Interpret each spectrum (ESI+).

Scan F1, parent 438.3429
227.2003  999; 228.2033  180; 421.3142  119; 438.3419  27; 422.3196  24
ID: [M+NH4]+ of C22H44O7; probably CCCCCCCCCCCC(=O)OCCOCCOCCOCCOCCO or a near isomer. tR 378 s.
Fragment ions: 438.3419 precursor; 421.3142 C22H45O7+ (loss of NH3); 227.2003 C14H27O2+
Candidates for C22H44O7 [M+NH4]+, with the chance of each: CCCCCCCCCCCC(=O)OCCOCCOCCOCCOCCO, p=0.75; something else, p=0.25

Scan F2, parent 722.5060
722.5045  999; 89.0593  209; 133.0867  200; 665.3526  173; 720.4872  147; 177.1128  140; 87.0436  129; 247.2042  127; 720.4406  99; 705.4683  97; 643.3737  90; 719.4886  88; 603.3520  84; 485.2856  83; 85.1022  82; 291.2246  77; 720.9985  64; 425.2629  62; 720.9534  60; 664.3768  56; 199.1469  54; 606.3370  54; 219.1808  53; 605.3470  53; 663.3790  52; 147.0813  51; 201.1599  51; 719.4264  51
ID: Composition C37H72NO12+; not identified further. A better scan would help confirm this. tR 380 s.

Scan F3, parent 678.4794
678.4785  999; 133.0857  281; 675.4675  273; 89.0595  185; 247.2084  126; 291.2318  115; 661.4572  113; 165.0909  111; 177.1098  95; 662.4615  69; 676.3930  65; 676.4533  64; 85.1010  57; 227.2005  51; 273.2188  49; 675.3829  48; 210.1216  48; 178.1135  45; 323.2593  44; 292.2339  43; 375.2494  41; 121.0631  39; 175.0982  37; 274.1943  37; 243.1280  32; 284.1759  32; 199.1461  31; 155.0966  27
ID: C35H68NO11+; most likely C35H64O11 as [M+NH4]+. No structure assigned. tR 380 s.

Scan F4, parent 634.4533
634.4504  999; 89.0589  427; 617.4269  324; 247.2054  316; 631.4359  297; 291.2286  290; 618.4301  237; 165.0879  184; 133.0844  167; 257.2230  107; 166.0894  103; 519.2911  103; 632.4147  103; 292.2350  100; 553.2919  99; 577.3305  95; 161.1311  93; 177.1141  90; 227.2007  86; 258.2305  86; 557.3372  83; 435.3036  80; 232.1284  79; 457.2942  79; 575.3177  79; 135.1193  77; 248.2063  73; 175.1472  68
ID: Best ion formula, uncertain: C33H64NO10+. tR 381 s.

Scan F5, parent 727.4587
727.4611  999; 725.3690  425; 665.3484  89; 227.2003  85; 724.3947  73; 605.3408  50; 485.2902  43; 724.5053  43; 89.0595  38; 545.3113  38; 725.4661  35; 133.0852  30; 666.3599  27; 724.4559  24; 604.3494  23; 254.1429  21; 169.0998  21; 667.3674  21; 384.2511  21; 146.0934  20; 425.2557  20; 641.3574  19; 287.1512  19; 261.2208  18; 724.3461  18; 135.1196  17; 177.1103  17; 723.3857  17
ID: Composition C37H68NaO12+; not identified further. Another ion of the same compound would help confirm this. tR 381 s.

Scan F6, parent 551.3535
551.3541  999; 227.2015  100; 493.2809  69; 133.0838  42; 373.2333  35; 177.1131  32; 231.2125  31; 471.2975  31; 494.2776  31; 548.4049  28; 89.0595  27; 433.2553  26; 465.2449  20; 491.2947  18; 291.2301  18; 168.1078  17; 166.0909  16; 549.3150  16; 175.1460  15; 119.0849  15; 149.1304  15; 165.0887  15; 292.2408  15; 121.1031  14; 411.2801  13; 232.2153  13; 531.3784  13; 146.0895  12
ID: Best ion formula, uncertain: C29H52NaO8+. Another ion of the same compound would help confirm this. tR 382 s.

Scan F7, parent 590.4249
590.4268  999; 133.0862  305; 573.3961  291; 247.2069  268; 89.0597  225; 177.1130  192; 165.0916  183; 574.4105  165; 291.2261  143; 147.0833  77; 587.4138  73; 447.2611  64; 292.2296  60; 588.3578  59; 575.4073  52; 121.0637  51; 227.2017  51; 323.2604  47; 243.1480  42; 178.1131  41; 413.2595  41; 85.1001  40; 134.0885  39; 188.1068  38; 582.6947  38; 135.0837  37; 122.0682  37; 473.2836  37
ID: Composition C31H60NO9+; not identified further. A better scan would help confirm this. tR 382 s.

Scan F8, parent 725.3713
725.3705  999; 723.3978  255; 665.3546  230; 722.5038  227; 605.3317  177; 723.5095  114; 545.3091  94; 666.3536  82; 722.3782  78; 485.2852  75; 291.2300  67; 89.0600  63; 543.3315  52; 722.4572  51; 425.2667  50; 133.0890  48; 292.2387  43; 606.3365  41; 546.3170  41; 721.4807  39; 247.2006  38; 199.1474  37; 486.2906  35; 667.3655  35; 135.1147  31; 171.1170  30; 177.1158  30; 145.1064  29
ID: Best ion formula, uncertain: C35H58NaO14+. A better scan would help confirm this. tR 383 s.
Fragment ions: 725.3705 precursor; 666.3536 C33H55NaO12+•; 665.3546 C35H53O12+ (loss of H5NaO2); 546.3170 C29H47NaO8+•; 545.3091 C29H46NaO8+ (loss of C6H12O6); 485.2852 C27H42NaO6+; 425.2667 C25H38NaO4+; 292.2387 C19H32O2+•; 199.1474 C15H19+; 171.1170 C13H15+; 89.0600 C4H9O2+

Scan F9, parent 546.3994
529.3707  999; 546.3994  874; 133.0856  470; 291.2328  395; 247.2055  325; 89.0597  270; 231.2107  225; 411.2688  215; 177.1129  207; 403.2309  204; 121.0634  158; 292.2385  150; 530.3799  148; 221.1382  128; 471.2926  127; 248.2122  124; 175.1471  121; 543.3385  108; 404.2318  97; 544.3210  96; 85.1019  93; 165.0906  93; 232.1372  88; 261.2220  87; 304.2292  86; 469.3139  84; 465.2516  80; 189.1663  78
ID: Tentatively CCCCCCCCCc1ccc(OCCOCCOCCOCCOCCOCCOCCO)cc1 or a related isomer (C29H52O8, [M+NH4]+). tR 383 s.
Fragment ions: 546.3994 precursor; 529.3707 C29H53O8+ (loss of NH3); 469.3139 C26H45O7+ (loss of C3H11NO); 403.2309 C20H35O8+ (loss of C9H21N); 291.2328 C19H31O2+; 261.2220 C18H29O+; 248.2122 C17H28O+•; 247.2055 C17H27O+; 231.2107 C17H27+; 175.1471 C13H19+; 165.0906 C10H13O2+; 85.1019 C6H13+
Candidates for C29H52O8 [M+NH4]+, with the chance of each: CCCCCCC(C)(C)c1ccc(OCCOCCOCCOCCOCCOCCOCCO)cc1, p=0.21; CCCCCCCCCc1ccc(OCCOCCOCCOCCOCCOCCOCCO)cc1, p=0.12; something else, p=0.67

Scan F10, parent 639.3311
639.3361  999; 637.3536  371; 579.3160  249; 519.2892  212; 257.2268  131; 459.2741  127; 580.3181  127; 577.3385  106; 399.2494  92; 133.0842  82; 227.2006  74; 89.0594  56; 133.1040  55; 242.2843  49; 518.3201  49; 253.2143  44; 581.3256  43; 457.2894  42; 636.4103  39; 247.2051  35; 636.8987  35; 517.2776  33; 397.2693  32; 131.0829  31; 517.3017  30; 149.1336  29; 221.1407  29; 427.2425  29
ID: Best ion formula, uncertain: C31H52NaO12+. A better scan would help confirm this. tR 387 s.
Fragment ions: 639.3361 precursor; 581.3256 C29H50NaO10+ (loss of C2H2O2); 580.3181 C29H49NaO10+•; 519.2892 C27H44NaO8+ (loss of C4H8O4); 517.3017 C26H45O10+ (loss of C5H7NaO2); 457.2894 C26H42NaO5+ (loss of C5H10O7); 427.2425 C24H36NaO5+; 399.2494 C23H36NaO4+; 397.2693 C24H38NaO3+; 257.2268 C19H29+; 247.2051 C17H27O+; 227.2006 C14H27O2+; 89.0594 C4H9O2+

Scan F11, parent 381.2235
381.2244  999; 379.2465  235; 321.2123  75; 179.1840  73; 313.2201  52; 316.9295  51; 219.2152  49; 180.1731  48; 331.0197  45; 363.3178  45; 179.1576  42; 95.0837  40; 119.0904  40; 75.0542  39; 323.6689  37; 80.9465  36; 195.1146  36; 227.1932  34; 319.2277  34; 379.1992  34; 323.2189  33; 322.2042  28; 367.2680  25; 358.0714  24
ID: Best ion formula, uncertain: C19H34NaO6+. A better scan would help confirm this. tR 387 s.

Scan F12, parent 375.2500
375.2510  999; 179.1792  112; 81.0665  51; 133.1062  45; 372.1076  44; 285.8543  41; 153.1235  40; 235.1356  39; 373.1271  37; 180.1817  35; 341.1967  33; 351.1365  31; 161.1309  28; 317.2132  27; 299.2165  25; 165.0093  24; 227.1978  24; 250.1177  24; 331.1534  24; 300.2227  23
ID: Best ion formula, uncertain: C21H36NaO4+. A better scan would help confirm this. tR 387 s.

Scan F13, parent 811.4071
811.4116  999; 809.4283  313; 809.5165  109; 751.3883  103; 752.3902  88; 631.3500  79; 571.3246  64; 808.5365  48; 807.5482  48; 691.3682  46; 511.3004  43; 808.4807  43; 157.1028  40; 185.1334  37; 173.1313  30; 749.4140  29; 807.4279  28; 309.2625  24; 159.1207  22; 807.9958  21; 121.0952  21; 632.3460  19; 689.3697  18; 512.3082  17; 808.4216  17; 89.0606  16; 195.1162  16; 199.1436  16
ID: Best ion formula, uncertain: C39H64NaO16+. A better scan would help confirm this. tR 388 s.

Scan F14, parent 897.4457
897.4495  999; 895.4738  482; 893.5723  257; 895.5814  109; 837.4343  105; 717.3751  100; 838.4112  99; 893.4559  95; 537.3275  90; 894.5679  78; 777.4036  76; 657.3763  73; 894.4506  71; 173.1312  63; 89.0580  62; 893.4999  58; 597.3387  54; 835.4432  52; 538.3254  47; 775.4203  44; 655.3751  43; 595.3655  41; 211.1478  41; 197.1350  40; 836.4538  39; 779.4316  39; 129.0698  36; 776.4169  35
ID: Best ion formula, uncertain: C43H70NaO18+. A better scan would help confirm this. tR 389 s.

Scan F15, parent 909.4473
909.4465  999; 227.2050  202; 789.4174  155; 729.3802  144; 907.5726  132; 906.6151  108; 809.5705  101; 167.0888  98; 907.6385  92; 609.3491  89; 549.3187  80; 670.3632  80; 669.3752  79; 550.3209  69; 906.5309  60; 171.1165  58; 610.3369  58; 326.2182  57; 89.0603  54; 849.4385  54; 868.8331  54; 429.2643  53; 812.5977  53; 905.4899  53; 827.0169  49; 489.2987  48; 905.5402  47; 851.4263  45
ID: Best ion formula, uncertain: C44H70NaO18+. A better scan would help confirm this. tR 390 s.

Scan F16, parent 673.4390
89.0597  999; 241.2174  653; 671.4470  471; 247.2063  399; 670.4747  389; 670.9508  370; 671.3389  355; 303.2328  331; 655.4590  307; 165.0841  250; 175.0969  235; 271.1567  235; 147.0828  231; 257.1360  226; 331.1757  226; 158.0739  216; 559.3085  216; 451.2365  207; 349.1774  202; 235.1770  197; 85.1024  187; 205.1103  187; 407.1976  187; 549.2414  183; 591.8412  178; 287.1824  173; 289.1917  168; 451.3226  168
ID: By mass alone: 89.0597 C4H9O2+. Commonly read as 89.0597 (polyethylene glycol unit), though other structures fit. No confident formula. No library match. tR 390 s.

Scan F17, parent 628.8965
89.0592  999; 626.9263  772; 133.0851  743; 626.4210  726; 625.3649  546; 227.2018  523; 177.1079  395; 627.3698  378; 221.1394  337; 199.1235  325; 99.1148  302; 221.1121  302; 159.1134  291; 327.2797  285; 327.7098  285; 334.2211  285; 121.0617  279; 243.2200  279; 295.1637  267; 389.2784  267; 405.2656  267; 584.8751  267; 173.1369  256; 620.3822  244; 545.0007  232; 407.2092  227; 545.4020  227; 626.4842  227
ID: By mass alone: 89.0592 C4H9O2+. Commonly read as 89.0592 (polyethylene glycol unit), though other structures fit. No confident formula. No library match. tR 390 s.

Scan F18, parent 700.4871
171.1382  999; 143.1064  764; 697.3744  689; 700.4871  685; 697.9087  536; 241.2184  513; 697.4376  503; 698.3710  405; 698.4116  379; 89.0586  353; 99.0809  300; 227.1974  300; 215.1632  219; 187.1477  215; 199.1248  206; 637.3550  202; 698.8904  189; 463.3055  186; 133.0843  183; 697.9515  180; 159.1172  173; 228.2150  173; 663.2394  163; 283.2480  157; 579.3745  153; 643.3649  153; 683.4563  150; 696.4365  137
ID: Best ion formula, uncertain: C34H70NO13+. A better scan would help confirm this. Much of the strong signal is not assigned to this ion. tR 390 s.

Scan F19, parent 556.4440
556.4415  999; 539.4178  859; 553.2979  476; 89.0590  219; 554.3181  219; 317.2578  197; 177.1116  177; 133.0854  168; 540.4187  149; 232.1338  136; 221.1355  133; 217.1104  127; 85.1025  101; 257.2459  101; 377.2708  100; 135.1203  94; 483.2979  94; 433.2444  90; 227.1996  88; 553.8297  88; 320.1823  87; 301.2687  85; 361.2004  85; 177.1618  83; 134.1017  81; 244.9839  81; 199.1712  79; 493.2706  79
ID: Composition C28H62NO9+; not identified further. A better scan would help confirm this. tR 392 s.

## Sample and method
Sample origin: Homo sapiens
Mass spectrometer: maXis
Study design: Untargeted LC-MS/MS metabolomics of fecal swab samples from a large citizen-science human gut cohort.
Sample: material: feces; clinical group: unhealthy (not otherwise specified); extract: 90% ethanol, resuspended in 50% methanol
Project: AmericanGut3K dataset
